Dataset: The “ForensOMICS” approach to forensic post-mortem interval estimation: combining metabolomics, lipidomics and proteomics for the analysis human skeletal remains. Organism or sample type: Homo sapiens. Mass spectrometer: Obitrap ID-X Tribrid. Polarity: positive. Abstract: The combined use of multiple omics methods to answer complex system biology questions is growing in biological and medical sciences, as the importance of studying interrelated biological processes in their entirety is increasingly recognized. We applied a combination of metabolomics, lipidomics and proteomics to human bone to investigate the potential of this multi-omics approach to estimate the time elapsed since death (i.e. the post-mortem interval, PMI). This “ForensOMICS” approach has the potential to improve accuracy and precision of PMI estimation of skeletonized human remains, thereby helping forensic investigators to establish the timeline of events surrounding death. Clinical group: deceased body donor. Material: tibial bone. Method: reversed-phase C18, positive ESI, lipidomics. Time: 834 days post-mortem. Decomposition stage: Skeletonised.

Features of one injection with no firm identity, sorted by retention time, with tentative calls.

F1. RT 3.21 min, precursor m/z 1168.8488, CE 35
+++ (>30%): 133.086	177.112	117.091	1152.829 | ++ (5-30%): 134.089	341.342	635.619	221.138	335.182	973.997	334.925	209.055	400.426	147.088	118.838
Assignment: Likely formula C58H118O21 ([M+NH4]+, ion C58H122NO21+). A better scan would help confirm this. Estimated probability 0.72.
Candidates for C58H118O21 [M+NH4]+, with the chance of each: 23% CCCCCCCCCCCCCCCCCCOCCOCCOCCOCCOCCOCCOCCOCCOCCOCCOCCOCCOCCOCCOCCOCCOCCOCCOCCOCCO | 77% something else
Peaks: 341.342 = C22H45O2+ | 221.138 = C10H21O5+ | 177.112 = C8H17O4+ | 117.091 = C6H13O2+

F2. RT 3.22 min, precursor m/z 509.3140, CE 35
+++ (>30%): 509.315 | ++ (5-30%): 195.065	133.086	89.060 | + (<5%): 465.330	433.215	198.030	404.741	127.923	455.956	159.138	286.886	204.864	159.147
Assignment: Low-mass fragments fit 159.138 C9H19O2+, 89.060 C4H9O2+. Commonly read as 89.060 (polyethylene glycol unit), though other structures fit.

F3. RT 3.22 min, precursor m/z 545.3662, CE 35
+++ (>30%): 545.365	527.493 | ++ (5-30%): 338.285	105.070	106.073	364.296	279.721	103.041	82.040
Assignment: Low-mass fragments fit 105.070 C8H9+, 82.040 C3H4N3+. The spectrum may be mixed.
